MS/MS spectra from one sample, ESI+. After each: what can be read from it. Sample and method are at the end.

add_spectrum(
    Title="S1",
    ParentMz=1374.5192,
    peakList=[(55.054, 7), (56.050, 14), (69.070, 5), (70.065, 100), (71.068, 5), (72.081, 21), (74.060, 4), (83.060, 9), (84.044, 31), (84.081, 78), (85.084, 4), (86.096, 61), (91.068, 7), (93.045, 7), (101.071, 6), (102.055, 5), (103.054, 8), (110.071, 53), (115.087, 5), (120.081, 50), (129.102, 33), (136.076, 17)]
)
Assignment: Low-mass fragments fit 136.076 C8H10NO+, 129.102 C6H13N2O+, 120.081 C8H10N+, 115.087 C5H11N2O+, 110.071 C5H8N3+, 103.054 C8H7+, 101.071 C4H9N2O+, 93.045 C5H5N2+, 86.096 C5H12N+, 84.081 C5H10N+, 84.044 C4H6NO+, 83.060 C4H7N2+, 72.081 C4H10N+, 70.065 C4H8N+, 69.070 C5H9+, 56.050 C3H6N+, 55.054 C4H7+. Possible markers: 136.076 (tyrosine immonium), 120.081 (phenylalanine immonium), 110.071 (histidine immonium). No confident formula. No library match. Observed at 4.9 min.

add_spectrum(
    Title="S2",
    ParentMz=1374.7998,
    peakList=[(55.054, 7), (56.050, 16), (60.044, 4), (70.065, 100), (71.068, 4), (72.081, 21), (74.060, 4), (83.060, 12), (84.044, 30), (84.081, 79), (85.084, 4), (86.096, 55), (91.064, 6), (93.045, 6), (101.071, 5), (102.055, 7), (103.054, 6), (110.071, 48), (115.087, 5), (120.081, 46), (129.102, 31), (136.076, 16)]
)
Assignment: Low-mass fragments fit 136.076 C8H10NO+, 129.102 C6H13N2O+, 120.081 C8H10N+, 115.087 C5H11N2O+, 110.071 C5H8N3+, 103.054 C8H7+, 102.055 C4H8NO2+, 93.045 C5H5N2+, 86.096 C5H12N+, 84.081 C5H10N+, 84.044 C4H6NO+, 83.060 C4H7N2+, 72.081 C4H10N+, 70.065 C4H8N+, 56.050 C3H6N+, 55.054 C4H7+. Possible markers: 136.076 (tyrosine immonium), 120.081 (phenylalanine immonium), 110.071 (histidine immonium). No confident formula. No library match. Observed at 4.8 min.

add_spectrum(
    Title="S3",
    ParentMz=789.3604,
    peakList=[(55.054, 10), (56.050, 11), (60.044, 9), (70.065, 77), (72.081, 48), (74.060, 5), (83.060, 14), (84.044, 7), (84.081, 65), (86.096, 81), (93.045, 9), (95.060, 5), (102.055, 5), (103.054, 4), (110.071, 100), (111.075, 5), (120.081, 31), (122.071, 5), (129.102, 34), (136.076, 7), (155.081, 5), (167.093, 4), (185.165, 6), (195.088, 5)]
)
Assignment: Low-mass fragments fit 155.081 C7H11N2O2+, 136.076 C8H10NO+, 129.102 C6H13N2O+, 120.081 C8H10N+, 110.071 C5H8N3+, 93.045 C5H5N2+, 86.096 C5H12N+, 84.081 C5H10N+, 84.044 C4H6NO+, 83.060 C4H7N2+, 74.060 C3H8NO+, 72.081 C4H10N+, 70.065 C4H8N+, 60.044 C2H6NO+, 56.050 C3H6N+, 55.054 C4H7+. Possible markers: 120.081 (phenylalanine immonium), 110.071 (histidine immonium), 86.096 (leucine or isoleucine immonium). No confident formula. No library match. Observed at 4.9 min.

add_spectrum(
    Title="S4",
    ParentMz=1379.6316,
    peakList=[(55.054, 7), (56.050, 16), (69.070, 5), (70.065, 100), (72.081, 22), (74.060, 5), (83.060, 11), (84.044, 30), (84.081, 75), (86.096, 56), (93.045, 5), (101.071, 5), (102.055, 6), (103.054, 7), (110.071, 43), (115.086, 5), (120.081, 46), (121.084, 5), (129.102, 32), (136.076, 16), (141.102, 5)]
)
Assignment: Low-mass fragments fit 136.076 C8H10NO+, 129.102 C6H13N2O+, 120.081 C8H10N+, 110.071 C5H8N3+, 103.054 C8H7+, 102.055 C4H8NO2+, 93.045 C5H5N2+, 86.096 C5H12N+, 84.081 C5H10N+, 84.044 C4H6NO+, 83.060 C4H7N2+, 72.081 C4H10N+, 70.065 C4H8N+, 56.050 C3H6N+, 55.054 C4H7+. Possible markers: 136.076 (tyrosine immonium), 120.081 (phenylalanine immonium), 110.071 (histidine immonium). No confident formula. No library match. Observed at 4.9 min.

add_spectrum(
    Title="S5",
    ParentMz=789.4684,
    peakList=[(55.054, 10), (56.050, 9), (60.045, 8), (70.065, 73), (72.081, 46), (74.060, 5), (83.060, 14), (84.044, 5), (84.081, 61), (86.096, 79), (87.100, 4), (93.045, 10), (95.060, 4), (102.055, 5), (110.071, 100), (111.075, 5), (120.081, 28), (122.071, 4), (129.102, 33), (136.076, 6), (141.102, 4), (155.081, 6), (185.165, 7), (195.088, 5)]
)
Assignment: Low-mass fragments fit 155.081 C7H11N2O2+, 136.076 C8H10NO+, 129.102 C6H13N2O+, 120.081 C8H10N+, 110.071 C5H8N3+, 93.045 C5H5N2+, 86.096 C5H12N+, 84.081 C5H10N+, 84.044 C4H6NO+, 83.060 C4H7N2+, 72.081 C4H10N+, 70.065 C4H8N+, 60.045 C2H6NO+, 56.050 C3H6N+, 55.054 C4H7+. Possible markers: 120.081 (phenylalanine immonium), 110.071 (histidine immonium), 86.096 (leucine or isoleucine immonium). No confident formula. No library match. Observed at 4.9 min.

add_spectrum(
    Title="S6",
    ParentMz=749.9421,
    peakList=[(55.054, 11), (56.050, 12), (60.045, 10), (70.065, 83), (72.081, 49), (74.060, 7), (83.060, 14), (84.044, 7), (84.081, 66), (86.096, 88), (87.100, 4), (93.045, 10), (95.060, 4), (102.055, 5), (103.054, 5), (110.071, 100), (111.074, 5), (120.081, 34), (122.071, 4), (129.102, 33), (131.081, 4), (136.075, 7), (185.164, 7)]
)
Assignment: Low-mass fragments fit 136.075 C8H10NO+, 129.102 C6H13N2O+, 120.081 C8H10N+, 110.071 C5H8N3+, 93.045 C5H5N2+, 86.096 C5H12N+, 84.081 C5H10N+, 84.044 C4H6NO+, 83.060 C4H7N2+, 74.060 C3H8NO+, 72.081 C4H10N+, 70.065 C4H8N+, 60.045 C2H6NO+, 56.050 C3H6N+, 55.054 C4H7+. Possible markers: 120.081 (phenylalanine immonium), 110.071 (histidine immonium), 86.096 (leucine or isoleucine immonium). No confident formula. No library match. Observed at 4.8 min.

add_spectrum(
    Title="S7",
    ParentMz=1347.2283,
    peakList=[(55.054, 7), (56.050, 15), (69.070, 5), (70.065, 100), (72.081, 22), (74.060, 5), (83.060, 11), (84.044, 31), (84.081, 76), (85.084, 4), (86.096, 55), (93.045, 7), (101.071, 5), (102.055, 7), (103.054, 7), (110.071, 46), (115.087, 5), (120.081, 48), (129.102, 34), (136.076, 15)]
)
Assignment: Low-mass fragments fit 136.076 C8H10NO+, 129.102 C6H13N2O+, 120.081 C8H10N+, 110.071 C5H8N3+, 103.054 C8H7+, 102.055 C4H8NO2+, 101.071 C4H9N2O+, 93.045 C5H5N2+, 86.096 C5H12N+, 84.081 C5H10N+, 84.044 C4H6NO+, 83.060 C4H7N2+, 74.060 C3H8NO+, 72.081 C4H10N+, 70.065 C4H8N+, 69.070 C5H9+, 56.050 C3H6N+, 55.054 C4H7+. Possible markers: 136.076 (tyrosine immonium), 120.081 (phenylalanine immonium), 110.071 (histidine immonium). No confident formula. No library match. Observed at 4.9 min.

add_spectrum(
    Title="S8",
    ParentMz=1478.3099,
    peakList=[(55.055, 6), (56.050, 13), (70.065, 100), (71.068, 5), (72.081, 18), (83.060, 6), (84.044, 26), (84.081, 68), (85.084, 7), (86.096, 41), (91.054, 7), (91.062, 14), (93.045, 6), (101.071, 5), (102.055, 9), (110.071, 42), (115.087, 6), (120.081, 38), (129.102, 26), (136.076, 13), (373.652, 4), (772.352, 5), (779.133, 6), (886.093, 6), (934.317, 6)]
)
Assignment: Low-mass fragments fit 136.076 C8H10NO+, 129.102 C6H13N2O+, 120.081 C8H10N+, 115.087 C5H11N2O+, 110.071 C5H8N3+, 102.055 C4H8NO2+, 93.045 C5H5N2+, 91.054 C7H7+, 86.096 C5H12N+, 84.081 C5H10N+, 84.044 C4H6NO+, 83.060 C4H7N2+, 72.081 C4H10N+, 70.065 C4H8N+, 56.050 C3H6N+, 55.055 C4H7+. Possible markers: 120.081 (phenylalanine immonium), 110.071 (histidine immonium), 86.096 (leucine or isoleucine immonium). No confident formula. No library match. Observed at 4.9 min.

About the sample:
Species: Mus musculus
Acquired on: Q Exactive
Study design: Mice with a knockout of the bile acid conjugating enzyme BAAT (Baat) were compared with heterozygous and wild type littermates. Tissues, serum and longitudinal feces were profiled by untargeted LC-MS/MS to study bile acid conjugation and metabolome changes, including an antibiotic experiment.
Material: blood serum
Extract: 70% methanol
Title: BAAT knockout mouse metabolome
